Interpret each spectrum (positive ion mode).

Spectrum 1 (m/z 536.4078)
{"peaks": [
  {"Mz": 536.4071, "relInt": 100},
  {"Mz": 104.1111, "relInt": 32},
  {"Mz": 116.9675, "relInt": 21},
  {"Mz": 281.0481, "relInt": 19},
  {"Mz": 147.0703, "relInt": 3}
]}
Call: Best ion formula, uncertain: C28H59NO6P+. Retention time: 3.0 min.

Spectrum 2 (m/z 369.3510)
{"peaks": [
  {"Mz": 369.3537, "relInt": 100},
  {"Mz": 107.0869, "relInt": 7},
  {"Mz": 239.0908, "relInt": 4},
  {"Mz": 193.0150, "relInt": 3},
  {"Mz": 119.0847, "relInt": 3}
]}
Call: Composition C27H45+; not identified further. A better scan would help confirm this. Retention time: 3.0 min.

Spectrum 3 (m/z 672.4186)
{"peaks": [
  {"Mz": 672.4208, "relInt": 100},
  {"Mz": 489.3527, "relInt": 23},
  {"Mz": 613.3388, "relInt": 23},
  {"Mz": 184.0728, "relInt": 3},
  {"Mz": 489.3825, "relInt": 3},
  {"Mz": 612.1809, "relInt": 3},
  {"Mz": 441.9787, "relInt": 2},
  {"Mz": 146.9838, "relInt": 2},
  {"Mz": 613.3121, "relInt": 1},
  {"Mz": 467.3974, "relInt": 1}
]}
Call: Best ion formula, uncertain: C33H64NNaO9P+. Retention time: 2.3 min.
Fragment ions: 146.9838: C4H4O4P+; 489.3527: C28H50NaO5+; 672.4208: C33H64NNaO9P+ (precursor)

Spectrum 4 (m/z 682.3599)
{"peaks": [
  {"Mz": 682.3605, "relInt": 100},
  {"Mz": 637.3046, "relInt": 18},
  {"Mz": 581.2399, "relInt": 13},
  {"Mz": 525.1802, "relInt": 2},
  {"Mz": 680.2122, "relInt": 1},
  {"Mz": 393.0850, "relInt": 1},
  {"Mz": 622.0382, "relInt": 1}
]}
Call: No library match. Formula candidates: C35H56NO10S+ (84% of fragment height). Neutral losses: C2H7N to 637.3046. Retention time: 2.7 min.

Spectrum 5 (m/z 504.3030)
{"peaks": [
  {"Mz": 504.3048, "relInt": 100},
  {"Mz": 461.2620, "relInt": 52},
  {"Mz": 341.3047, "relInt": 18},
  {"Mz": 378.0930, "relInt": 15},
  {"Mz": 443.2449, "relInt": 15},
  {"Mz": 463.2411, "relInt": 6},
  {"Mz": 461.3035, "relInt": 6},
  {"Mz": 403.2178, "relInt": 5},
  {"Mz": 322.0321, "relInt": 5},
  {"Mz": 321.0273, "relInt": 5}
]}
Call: Probably LPE 18:0, C23H48NO7P, as [M+Na]+. A better scan would help confirm this. Retention time: 2.6 min.
Fragment ions: 341.3047: C21H41O3+; 461.2620: C21H43NaO7P+ loss of C2H5N; 504.3048: C23H48NNaO7P+ (precursor)

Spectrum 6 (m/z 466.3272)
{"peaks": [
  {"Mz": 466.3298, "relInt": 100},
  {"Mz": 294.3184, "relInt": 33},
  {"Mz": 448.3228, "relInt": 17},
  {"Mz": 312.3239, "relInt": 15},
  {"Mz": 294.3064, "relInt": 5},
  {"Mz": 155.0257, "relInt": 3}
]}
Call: Composition C23H49NO6P+; not identified further. Retention time: 2.9 min.

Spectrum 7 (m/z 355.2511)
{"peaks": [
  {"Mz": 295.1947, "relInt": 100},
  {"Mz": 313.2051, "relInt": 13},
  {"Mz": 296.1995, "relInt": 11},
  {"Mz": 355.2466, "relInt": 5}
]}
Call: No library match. Formula candidates: C18H35N4OS+ (71% of fragment height); C19H36N2O2P+ (57% of fragment height). Neutral losses: C3H6 to 313.2051. Retention time: 2.3 min.

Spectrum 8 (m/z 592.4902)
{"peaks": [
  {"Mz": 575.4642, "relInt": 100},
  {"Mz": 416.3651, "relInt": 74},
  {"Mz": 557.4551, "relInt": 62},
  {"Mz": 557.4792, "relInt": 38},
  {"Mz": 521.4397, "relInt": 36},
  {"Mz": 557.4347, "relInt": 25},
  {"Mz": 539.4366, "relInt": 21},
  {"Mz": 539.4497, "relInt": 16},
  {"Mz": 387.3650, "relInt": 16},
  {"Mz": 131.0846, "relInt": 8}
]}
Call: Best ion formula, uncertain: C36H66NO5+. Retention time: 3.0 min.
Fragment ions: 131.0846: C10H11+; 416.3651: C28H48O2+•; 557.4551: C36H61O4+ loss of H2O + NH3; 557.4792: C36H63NO3+•; 575.4642: C36H63O5+ loss of NH3

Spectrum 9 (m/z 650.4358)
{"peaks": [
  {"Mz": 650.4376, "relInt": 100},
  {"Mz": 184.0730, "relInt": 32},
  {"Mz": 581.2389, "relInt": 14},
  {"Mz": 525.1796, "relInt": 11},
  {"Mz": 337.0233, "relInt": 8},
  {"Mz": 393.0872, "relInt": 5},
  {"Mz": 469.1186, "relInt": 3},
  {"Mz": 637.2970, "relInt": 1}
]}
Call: Best ion formula, uncertain: C33H65NO9P+. Retention time: 2.6 min.

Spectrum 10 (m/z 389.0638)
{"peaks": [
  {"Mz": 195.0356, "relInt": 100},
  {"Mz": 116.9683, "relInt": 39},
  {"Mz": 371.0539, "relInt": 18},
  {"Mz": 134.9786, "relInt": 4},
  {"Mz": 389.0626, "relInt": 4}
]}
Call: Possibly a dimer of the ion at 195.0356. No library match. No confident formula. Neutral losses: H2O to 371.0539. Retention time: 2.2 min.

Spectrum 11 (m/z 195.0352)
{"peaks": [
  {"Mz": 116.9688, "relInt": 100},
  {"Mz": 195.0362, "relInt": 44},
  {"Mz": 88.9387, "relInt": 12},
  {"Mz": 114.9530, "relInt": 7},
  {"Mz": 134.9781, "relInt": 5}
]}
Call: Reads as inorganic or metal-containing ion. Retention time: 3.0 min.

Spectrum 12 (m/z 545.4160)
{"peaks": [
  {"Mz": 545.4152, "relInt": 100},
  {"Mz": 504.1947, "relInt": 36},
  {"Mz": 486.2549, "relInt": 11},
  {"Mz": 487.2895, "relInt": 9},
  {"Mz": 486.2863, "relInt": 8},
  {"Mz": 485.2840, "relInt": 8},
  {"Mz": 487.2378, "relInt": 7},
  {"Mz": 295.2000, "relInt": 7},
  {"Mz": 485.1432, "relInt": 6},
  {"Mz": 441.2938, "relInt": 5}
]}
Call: Best ion formula, uncertain: C32H58NaO5+. This ion alone may not settle the call. Retention time: 2.3 min.

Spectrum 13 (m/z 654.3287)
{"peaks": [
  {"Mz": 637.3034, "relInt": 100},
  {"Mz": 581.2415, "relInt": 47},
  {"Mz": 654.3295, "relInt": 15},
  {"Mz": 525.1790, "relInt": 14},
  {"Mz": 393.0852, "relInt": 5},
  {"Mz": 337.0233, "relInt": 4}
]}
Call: Tentatively CC(C)(C)c1ccc(OP2(=O)OCC3(CO2)COP(=O)(Oc2ccc(C(C)(C)C)cc2C(C)(C)C)OC3)c(C(C)(C)C)c1 (C33H50O8P2, [M+NH4]+). Retention time: 2.6 min.
Candidates for C33H50O8P2 [M+NH4]+, with the chance of each: CC(C)(C)c1ccc(OP2(=O)OCC3(CO2)COP(=O)(Oc2ccc(C(C)(C)C)cc2C(C)(C)C)OC3)c(C(C)(C)C)c1, p=0.63; none of these, p=0.37
Fragment ions: 393.0852: C15H23O8P2+; 525.1790: C25H35O8P2+; 581.2415: C29H43O8P2+ loss of C4H11N; 637.3034: C33H51O8P2+ loss of NH3; 654.3295: C33H54NO8P2+ (precursor)

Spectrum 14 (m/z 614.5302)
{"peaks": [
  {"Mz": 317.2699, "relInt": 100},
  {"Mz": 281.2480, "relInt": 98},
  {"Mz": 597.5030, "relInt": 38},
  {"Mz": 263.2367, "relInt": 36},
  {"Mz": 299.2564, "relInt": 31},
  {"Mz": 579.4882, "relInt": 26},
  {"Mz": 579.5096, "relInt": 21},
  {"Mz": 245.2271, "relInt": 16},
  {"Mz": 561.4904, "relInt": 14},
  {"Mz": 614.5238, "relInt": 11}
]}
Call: Ion C36H72NO6+, likely [M+NH4]+ of C36H68O6; structure open. Retention time: 3.0 min.
Fragment ions: 245.2271: C18H29+; 263.2367: C18H31O+; 281.2480: C18H33O2+; 317.2699: C18H37O4+; 561.4904: C36H65O4+ loss of 2 H2O + NH3

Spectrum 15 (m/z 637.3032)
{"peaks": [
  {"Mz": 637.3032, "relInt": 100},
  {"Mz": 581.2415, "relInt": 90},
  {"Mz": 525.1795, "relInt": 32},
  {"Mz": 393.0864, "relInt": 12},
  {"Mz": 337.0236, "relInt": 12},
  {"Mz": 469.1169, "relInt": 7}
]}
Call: Best ion formula, uncertain: C33H51O8P2+. This ion alone may not settle the call. Retention time: 2.6 min.
Fragment ions: 337.0236: C11H15O8P2+; 393.0864: C15H23O8P2+; 469.1169: C21H27O8P2+; 525.1795: C25H35O8P2+; 581.2415: C29H43O8P2+ loss of C4H8; 637.3032: C33H51O8P2+ (precursor)

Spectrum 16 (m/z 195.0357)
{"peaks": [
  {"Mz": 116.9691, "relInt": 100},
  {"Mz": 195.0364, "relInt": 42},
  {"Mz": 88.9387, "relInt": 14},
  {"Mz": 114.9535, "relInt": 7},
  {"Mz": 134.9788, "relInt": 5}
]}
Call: Reads as inorganic or metal-containing ion. Retention time: 2.4 min.

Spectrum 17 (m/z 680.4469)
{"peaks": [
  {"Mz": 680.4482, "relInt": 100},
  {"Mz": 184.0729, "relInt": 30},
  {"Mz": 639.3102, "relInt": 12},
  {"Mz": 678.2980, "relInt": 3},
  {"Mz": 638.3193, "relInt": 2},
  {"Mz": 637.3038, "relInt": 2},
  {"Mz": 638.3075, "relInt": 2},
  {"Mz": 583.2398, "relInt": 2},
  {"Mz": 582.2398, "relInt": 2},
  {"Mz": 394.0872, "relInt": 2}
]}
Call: Best ion formula, uncertain: C34H67NO10P+. Retention time: 2.7 min.
Fragment ions: 184.0729: C5H15NO4P+; 680.4482: C34H67NO10P+ (precursor)

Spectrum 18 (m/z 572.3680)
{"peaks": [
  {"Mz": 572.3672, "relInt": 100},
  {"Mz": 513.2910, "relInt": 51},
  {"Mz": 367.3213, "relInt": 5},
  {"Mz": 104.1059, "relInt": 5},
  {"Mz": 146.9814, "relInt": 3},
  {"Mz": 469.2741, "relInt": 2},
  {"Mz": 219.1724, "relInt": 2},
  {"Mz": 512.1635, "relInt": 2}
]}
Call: Composition C28H56NNaO7P+; not identified further. This ion alone may not settle the call. Retention time: 2.6 min.

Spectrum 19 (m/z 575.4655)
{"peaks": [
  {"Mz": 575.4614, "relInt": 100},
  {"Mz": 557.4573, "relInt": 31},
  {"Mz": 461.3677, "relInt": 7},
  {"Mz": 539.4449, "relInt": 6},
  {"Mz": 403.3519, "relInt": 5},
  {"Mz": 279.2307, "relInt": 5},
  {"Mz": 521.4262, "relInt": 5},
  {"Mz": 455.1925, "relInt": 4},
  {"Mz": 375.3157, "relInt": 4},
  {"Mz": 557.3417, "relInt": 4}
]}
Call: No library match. No confident formula. Neutral losses: H2O to 557.4573, 2 H2O to 539.4449. Retention time: 2.3 min.

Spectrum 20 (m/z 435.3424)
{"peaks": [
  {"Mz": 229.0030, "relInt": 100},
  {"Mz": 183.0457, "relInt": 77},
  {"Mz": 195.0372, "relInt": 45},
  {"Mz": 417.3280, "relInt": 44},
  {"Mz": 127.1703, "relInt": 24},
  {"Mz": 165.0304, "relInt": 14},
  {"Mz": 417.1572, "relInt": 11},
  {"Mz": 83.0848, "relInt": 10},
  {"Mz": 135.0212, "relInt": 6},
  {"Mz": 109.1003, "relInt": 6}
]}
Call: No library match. No confident formula. Low-mass fragments fit 109.1003 C8H13+, 83.0848 C6H11+. Retention time: 2.6 min.

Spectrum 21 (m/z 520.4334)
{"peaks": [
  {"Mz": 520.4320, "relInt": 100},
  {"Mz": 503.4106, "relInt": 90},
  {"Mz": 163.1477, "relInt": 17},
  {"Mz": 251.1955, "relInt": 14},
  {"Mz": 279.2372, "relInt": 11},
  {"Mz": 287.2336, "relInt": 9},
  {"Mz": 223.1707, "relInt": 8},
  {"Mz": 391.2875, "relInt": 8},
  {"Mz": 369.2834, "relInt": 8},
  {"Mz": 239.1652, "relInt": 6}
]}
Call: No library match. Formula candidates: C32H58NO4+ (44% of fragment height). Top candidate: [M+NH4]+ of C32H54O4. Under C32H58NO4+: main product ions: 503.4106 C32H55O4+, 239.1652 C14H23O3+, 163.1477 C12H19+. Retention time: 3.0 min.

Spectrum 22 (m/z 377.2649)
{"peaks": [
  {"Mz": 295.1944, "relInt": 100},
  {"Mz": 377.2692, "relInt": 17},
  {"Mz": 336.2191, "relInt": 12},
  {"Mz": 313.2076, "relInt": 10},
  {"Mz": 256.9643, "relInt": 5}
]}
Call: Composition C21H38NaO4+; not identified further. This ion alone may not settle the call. Some main peaks are unassigned, so the spectrum may be mixed. Retention time: 2.4 min.

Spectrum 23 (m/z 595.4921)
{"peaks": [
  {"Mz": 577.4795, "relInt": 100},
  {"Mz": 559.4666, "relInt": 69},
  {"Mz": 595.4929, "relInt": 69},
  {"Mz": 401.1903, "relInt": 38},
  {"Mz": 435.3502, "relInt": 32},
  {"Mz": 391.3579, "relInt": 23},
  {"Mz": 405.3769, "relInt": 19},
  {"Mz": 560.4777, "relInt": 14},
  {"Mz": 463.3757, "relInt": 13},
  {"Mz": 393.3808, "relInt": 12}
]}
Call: Composition C36H67O6+; not identified further. A better scan would help confirm this. Retention time: 2.7 min.

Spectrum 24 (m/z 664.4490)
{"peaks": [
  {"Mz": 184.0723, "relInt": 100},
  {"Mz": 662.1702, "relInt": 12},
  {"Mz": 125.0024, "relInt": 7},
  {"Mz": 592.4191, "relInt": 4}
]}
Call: Ion C34H67NO9P+, likely [M+H]+ of C34H66NO9P; structure open. Likely class: Glycerophospholipids. Retention time: 2.3 min.
Fragment ions: 184.0723: C5H15NO4P+

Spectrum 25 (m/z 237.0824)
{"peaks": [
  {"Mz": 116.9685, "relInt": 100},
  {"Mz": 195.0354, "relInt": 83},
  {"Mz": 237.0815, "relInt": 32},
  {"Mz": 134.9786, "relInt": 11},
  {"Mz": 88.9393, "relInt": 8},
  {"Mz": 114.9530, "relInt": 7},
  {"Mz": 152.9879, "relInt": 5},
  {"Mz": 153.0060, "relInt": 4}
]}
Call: Reads as calcium adduct ion (CaC8H21O3S+). Retention time: 2.4 min.

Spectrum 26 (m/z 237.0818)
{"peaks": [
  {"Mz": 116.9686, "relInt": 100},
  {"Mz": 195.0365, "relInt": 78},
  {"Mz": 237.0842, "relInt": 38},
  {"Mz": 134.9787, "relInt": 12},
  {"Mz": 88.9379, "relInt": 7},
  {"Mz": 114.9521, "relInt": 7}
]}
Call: Reads as calcium adduct ion (CaC8H21O3S+). Retention time: 2.9 min.

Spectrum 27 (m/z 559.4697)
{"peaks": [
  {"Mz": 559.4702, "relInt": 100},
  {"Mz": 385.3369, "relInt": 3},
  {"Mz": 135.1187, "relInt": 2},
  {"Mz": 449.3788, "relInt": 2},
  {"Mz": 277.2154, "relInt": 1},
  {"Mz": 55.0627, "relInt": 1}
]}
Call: Best ion formula, uncertain: C36H63O4+. A better scan would help confirm this. Retention time: 2.4 min.

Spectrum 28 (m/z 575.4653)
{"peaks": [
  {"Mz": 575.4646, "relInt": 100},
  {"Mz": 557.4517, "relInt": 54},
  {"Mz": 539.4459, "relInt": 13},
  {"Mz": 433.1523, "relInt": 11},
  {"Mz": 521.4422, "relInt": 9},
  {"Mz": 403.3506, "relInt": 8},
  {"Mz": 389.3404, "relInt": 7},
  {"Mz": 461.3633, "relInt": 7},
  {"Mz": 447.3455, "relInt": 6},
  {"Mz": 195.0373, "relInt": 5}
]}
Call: Best ion formula, uncertain: C36H63O5+. A better scan would help confirm this. Retention time: 3.0 min.

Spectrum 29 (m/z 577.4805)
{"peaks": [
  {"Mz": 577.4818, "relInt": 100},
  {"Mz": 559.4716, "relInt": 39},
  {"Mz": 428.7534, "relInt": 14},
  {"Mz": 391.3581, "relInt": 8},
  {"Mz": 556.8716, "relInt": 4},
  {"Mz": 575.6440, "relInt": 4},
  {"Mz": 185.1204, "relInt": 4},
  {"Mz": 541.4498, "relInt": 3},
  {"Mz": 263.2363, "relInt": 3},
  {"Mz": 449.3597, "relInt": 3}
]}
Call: Ion C36H65O5+, likely [M+H]+ of C36H64O5; structure open. Retention time: 2.3 min.
Fragment ions: 263.2363: C18H31O+; 391.3581: C26H47O2+; 559.4716: C36H63O4+ loss of H2O; 577.4818: C36H65O5+ (precursor)

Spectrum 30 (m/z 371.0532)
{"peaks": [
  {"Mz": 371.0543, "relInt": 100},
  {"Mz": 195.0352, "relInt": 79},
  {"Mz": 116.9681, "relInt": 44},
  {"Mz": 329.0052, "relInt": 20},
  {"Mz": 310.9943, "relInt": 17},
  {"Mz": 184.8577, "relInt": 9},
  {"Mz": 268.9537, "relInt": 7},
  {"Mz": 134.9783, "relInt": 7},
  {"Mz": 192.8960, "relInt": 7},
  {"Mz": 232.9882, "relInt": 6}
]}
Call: Reads as metal adduct ion. Retention time: 2.2 min.

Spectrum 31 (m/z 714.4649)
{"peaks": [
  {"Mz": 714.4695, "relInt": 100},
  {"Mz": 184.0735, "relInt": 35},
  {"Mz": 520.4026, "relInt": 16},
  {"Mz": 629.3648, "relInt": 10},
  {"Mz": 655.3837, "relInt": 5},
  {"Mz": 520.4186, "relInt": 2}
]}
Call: Tentatively the lipid PS O-32:4 (C38H68NO9P, [M+H]+). A better scan would help confirm this. Retention time: 3.0 min.
Fragment ions: 184.0735: C5H15NO4P+; 520.4026: C32H57O3P+•; 714.4695: C38H69NO9P+ (precursor)

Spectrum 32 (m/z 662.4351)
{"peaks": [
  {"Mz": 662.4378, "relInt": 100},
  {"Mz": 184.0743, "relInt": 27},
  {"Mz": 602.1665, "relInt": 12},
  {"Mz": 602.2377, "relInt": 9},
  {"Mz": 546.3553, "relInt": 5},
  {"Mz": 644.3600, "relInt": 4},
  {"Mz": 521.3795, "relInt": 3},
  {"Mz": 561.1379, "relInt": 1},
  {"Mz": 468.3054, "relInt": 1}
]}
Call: Best ion formula, uncertain: C34H65NO9P+. A better scan would help confirm this. Retention time: 2.3 min.
Fragment ions: 184.0743: C5H15NO4P+; 546.3553: C28H53NO7P+; 662.4378: C34H65NO9P+ (precursor)

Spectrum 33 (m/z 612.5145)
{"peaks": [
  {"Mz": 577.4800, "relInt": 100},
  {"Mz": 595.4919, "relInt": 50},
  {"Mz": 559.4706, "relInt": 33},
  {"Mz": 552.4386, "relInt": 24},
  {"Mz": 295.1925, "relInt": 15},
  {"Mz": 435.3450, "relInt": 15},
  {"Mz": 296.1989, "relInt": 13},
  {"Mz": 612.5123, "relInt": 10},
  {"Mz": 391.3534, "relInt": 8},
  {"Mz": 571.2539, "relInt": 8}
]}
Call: Ion C36H70NO6+, likely [M+NH4]+ of C36H66O6; structure open. Retention time: 2.3 min.
Fragment ions: 296.1989: C17H28O4+•; 552.4386: C33H60O6+•; 559.4706: C36H63O4+ loss of 2 H2O + NH3; 577.4800: C36H65O5+ loss of H2O + NH3; 595.4919: C36H67O6+ loss of NH3

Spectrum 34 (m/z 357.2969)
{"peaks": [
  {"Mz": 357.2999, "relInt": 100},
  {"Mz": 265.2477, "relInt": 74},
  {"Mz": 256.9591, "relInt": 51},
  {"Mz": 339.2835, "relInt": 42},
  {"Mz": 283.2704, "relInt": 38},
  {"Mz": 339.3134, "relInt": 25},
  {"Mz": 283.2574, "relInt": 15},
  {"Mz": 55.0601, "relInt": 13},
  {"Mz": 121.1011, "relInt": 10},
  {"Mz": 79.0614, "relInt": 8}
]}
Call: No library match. No confident formula. Low-mass fragments fit 121.1011 C9H13+. Retention time: 2.9 min.

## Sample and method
Species named by the depositors: Homo sapiens/Rattus norvegicus
Method: QTOF positive mode
Data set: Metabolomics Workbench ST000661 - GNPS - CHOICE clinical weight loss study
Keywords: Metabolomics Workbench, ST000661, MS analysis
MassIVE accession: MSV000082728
